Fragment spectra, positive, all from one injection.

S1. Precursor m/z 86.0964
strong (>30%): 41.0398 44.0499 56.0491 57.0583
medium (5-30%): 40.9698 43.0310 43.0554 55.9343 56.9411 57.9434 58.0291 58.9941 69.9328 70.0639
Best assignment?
Tentative composition C5H12N+. This spectrum alone may not be enough to confirm it. Estimated probability 0.62.
Peak formulas, by exact mass: m/z 41.0398 C3H5+ | m/z 43.0554 C3H7+ | m/z 44.0499 C2H6N+ | m/z 56.0491 C3H6N+ | m/z 70.0639 C4H8N+

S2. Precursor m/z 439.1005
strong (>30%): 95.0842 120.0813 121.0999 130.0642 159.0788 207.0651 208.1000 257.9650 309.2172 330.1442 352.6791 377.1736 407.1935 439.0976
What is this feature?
By mass alone: 120.0813 C8H10N+. Commonly read as 120.0813 (phenylalanine immonium), though other structures fit. Formula: undetermined. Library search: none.

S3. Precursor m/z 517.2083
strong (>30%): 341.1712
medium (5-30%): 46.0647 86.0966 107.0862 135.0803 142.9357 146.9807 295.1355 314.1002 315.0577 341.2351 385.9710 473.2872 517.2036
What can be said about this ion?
By mass alone: 107.0862 C8H11+, 86.0966 C5H12N+, 46.0647 C2H8N+. Formula: undetermined. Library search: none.

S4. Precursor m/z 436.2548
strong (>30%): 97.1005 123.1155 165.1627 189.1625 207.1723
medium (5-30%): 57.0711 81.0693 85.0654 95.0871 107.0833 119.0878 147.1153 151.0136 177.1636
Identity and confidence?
By mass alone: 97.1005 C7H13+, 85.0654 C5H9O+, 81.0693 C6H9+. Formula: undetermined. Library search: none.

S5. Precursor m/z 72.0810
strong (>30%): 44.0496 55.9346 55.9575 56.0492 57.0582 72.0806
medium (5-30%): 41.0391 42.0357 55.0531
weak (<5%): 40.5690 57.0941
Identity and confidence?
Tentative composition C4H10N+. Estimated probability 0.64.
Peak formulas, by exact mass: m/z 41.0391 C3H5+ | m/z 44.0496 C2H6N+ | m/z 55.0531 C4H7+ | m/z 56.0492 C3H6N+ | m/z 72.0806 C4H10N+ (precursor)

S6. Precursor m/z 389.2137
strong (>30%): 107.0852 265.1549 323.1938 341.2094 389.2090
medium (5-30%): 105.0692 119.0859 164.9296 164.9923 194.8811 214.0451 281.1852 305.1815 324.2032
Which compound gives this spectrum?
Tentative composition C23H33O3S+.

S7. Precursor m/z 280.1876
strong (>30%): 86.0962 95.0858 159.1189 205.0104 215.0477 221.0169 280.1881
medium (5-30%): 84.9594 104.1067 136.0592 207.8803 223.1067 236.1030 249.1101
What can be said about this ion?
By mass alone: 104.1067 C5H14NO+, 95.0858 C7H11+, 86.0962 C5H12N+. Commonly read as 104.1067 (choline), 86.0962 (leucine or isoleucine immonium), though other structures fit. Formula: undetermined. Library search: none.

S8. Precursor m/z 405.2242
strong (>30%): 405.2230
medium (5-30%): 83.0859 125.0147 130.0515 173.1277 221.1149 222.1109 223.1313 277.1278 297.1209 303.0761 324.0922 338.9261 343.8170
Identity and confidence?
By mass alone: 83.0859 C6H11+. Formula: undetermined. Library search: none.

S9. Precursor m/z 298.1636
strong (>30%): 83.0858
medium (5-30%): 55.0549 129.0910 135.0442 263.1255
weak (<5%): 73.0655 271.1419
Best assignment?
[M+NH4]+ of C15H20O5; best candidate, uncertain: 3-(4-carboxy-4-methylpentoxy)-4-methylbenzoic acid, Cc1ccc(C(=O)O)cc1OCCCC(C)(C)C(=O)O. Estimated probability 0.70.
Peak formulas, by exact mass: m/z 55.0549 C4H7+ | m/z 83.0858 C6H11+ | m/z 129.0910 C7H13O2+ | m/z 135.0442 C8H7O2+ | m/z 263.1255 C15H19O4+
Ranked candidates for C15H20O5 [M+NH4]+: 3-(4-carboxy-4-methylpentoxy)-4-methylbenzoic acid, Cc1ccc(C(=O)O)cc1OCCCC(C)(C)C(=O)O: 70% | other: 30%

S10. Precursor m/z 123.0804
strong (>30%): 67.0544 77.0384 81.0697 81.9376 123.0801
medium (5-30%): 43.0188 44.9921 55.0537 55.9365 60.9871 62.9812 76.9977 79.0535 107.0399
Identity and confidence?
Neutral losses: C2H2O to 81.0697, C2H6O to 77.0384. By mass alone: 81.0697 C6H9+, 77.0384 C6H5+, 67.0544 C5H7+, 55.0537 C4H7+, 43.0188 C2H3O+. Formula: undetermined. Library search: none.

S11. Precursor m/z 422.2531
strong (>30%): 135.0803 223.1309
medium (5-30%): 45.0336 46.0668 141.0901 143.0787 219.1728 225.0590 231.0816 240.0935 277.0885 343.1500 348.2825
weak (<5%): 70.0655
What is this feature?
Tentative composition C23H36NO6+. Likely class: Benzene and substituted derivatives. Estimated probability 0.81.
Peak formulas, by exact mass: m/z 45.0336 C2H5O+ | m/z 70.0655 C4H8N+ | m/z 135.0803 C9H11O+ | m/z 141.0901 C8H13O2+ | m/z 219.1728 C15H23O+ | m/z 223.1309 C13H19O3+ | m/z 231.0816 C17H11O+
Ranked candidates for C23H32O6 [M+NH4]+: COCC(O)COc1ccc(C(C)(C)c2ccc(OCC(O)COC)cc2)cc1: 19% | CC(C)(c1ccc(OCCOCCO)cc1)c1ccc(OCCOCCO)cc1: 4% | other: 77%

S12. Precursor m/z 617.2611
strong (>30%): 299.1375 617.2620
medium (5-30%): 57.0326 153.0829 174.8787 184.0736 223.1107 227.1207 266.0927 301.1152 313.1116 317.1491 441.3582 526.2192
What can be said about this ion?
Tentative composition C33H37N4O8+. Likely class: Tetrapyrroles and derivatives. Estimated probability 0.55.
Peak formulas, by exact mass: m/z 57.0326 C3H5O+ | m/z 223.1107 C16H15O+ | m/z 266.0927 C15H12N3O2+ | m/z 299.1375 C17H19N2O3+ | m/z 313.1116 C12H17N4O6+ | m/z 317.1491 C17H21N2O4+ | m/z 617.2620 C33H37N4O8+ (precursor)

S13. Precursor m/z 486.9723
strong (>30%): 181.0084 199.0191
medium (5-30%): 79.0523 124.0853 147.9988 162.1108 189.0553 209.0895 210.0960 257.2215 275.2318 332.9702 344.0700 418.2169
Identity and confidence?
Likely formula C18H15Cl3O8 ([M+Na]+, ion C18H15Cl3NaO8+).

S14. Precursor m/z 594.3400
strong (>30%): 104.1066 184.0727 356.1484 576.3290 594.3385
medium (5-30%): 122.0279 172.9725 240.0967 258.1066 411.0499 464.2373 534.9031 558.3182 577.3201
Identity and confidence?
Tentative composition C28H53NO10P+. Estimated probability 0.80.
Peak formulas, by exact mass: m/z 104.1066 C5H14NO+ | m/z 184.0727 C5H15NO4P+ | m/z 356.1484 C13H27NO8P+ | m/z 464.2373 C21H39NO8P+ | m/z 558.3182 C28H49NO8P+ | m/z 576.3290 C28H51NO9P+ | m/z 594.3385 C28H53NO10P+ (precursor)

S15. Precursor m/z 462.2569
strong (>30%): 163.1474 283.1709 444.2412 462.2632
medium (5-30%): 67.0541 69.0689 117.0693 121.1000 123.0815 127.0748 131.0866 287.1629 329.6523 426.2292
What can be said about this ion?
By mass alone: 163.1474 C12H19+, 117.0693 C9H9+, 69.0689 C5H9+, 67.0541 C5H7+. Formula: undetermined. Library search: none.

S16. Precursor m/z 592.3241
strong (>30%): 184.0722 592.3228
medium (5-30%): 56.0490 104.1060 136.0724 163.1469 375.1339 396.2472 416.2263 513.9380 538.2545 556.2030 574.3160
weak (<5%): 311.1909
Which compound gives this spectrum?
Likely formula C28H50NO10P ([M+H]+, ion C28H51NO10P+). Estimated probability 0.70.
Peak formulas, by exact mass: m/z 56.0490 C3H6N+ | m/z 104.1060 C5H14NO+ | m/z 163.1469 C12H19+ | m/z 184.0722 C5H15NO4P+ | m/z 574.3160 C28H49NO9P+ | m/z 592.3228 C28H51NO10P+ (precursor)
Ranked candidates for C28H50NO10P [M+H]+: 2-(prostaglandin H2)-glycero-3-phosphocholine, CCCCCC(O)C=CC1C2CC(OO2)C1CC=CCCCC(=O)OC(CO)COP(=O)([O-])OCC[N+](C)(C)C: 37% | 2-(prostaglandin E2)-glycero-3-phosphocholine, CCCCCC(O)C=CC1C(O)CC(=O)C1CC=CCCCC(=O)OC(CO)COP(=O)([O-])OCC[N+](C)(C)C: 33% | other: 30%

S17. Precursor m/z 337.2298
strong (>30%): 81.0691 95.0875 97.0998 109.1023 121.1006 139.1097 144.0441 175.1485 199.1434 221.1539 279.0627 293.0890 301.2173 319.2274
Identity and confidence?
By mass alone: 121.1006 C9H13+, 97.0998 C7H13+. Formula: undetermined. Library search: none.

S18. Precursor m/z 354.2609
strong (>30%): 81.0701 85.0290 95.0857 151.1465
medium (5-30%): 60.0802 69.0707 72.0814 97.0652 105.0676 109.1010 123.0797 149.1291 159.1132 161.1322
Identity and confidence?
By mass alone: 161.1322 C12H17+, 109.1010 C8H13+, 95.0857 C7H11+, 85.0290 C4H5O2+, 81.0701 C6H9+, 72.0814 C4H10N+, 69.0707 C5H9+, 60.0802 C3H10N+. Commonly read as 85.0290 (the acylcarnitine marker), though other structures fit. Formula: undetermined. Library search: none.

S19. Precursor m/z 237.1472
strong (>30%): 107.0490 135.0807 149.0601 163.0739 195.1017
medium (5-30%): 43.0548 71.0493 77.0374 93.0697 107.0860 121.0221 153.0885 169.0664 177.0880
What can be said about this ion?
Likely formula C14H20O3 ([M+H]+, ion C14H21O3+). Estimated probability 0.83.
Peak formulas, by exact mass: m/z 43.0548 C3H7+ | m/z 71.0493 C4H7O+ | m/z 77.0374 C6H5+ | m/z 93.0697 C7H9+ | m/z 107.0490 C7H7O+ | m/z 107.0860 C8H11+ | m/z 135.0807 C9H11O+ | m/z 149.0601 C9H9O2+ | m/z 163.0739 C10H11O2+ | m/z 195.1017 C11H15O3+

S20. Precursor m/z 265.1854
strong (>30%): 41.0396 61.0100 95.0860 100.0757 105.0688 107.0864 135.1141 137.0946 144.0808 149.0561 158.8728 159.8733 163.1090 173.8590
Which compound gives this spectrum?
By mass alone: 41.0396 C3H5+. Formula: undetermined. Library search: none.

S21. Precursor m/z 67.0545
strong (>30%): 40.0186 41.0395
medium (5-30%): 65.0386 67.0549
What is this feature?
Tentative composition C5H7+. Estimated probability 0.89.
Peak formulas, by exact mass: m/z 41.0395 C3H5+ | m/z 67.0549 C5H7+ (precursor)

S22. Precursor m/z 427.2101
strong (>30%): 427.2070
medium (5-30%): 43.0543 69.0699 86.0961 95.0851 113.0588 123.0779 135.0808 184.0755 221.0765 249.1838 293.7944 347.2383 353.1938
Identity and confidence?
By mass alone: 135.0808 C9H11O+, 95.0851 C7H11+, 86.0961 C5H12N+, 69.0699 C5H9+, 43.0543 C3H7+. Formula: undetermined. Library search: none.

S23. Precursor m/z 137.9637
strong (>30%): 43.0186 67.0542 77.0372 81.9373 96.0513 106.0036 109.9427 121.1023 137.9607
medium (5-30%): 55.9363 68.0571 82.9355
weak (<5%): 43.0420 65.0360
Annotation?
Formula: undetermined. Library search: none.

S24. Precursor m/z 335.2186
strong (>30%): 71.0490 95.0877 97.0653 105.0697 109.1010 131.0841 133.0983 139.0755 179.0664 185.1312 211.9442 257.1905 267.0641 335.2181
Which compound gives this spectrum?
By mass alone: 109.1010 C8H13+, 105.0697 C8H9+, 97.0653 C6H9O+. Formula: undetermined. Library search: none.

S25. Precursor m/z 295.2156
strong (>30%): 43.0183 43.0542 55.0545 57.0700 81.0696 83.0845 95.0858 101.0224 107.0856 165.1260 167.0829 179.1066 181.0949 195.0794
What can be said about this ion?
By mass alone: 107.0856 C8H11+, 95.0858 C7H11+, 83.0845 C6H11+, 81.0696 C6H9+, 57.0700 C4H9+, 55.0545 C4H7+, 43.0542 C3H7+, 43.0183 C2H3O+. Formula: undetermined. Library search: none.

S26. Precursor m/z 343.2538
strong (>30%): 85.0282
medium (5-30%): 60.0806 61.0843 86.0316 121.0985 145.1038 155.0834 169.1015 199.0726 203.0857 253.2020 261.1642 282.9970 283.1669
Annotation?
By mass alone: 85.0282 C4H5O2+, 60.0806 C3H10N+. Commonly read as 85.0282 (the acylcarnitine marker), though other structures fit. Formula: undetermined. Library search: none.

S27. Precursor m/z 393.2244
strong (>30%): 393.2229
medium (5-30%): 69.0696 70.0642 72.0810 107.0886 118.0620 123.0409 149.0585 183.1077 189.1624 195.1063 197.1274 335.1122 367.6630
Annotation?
By mass alone: 72.0810 C4H10N+, 70.0642 C4H8N+, 69.0696 C5H9+. Commonly read as 70.0642 (proline immonium), though other structures fit. Formula: undetermined. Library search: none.

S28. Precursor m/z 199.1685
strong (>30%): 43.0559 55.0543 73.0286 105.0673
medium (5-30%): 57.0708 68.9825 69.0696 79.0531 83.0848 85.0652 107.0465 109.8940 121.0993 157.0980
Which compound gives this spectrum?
Likely formula C12H22O2 ([M+H]+, ion C12H23O2+). Estimated probability 0.75.
Peak formulas, by exact mass: m/z 55.0543 C4H7+ | m/z 57.0708 C4H9+ | m/z 69.0696 C5H9+ | m/z 73.0286 C3H5O2+ | m/z 79.0531 C6H7+ | m/z 83.0848 C6H11+ | m/z 85.0652 C5H9O+

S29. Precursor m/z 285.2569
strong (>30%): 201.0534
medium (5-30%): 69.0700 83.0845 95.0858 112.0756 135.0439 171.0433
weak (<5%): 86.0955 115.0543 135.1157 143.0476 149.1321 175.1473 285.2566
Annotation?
By mass alone: 95.0858 C7H11+, 83.0845 C6H11+, 69.0700 C5H9+. Formula: undetermined. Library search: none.

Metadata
Organism: Homo sapiens
Instrument: 6545 Q-TOF LC/MS
Data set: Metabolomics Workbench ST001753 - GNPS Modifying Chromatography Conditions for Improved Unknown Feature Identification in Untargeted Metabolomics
Keywords: GNPS
Repository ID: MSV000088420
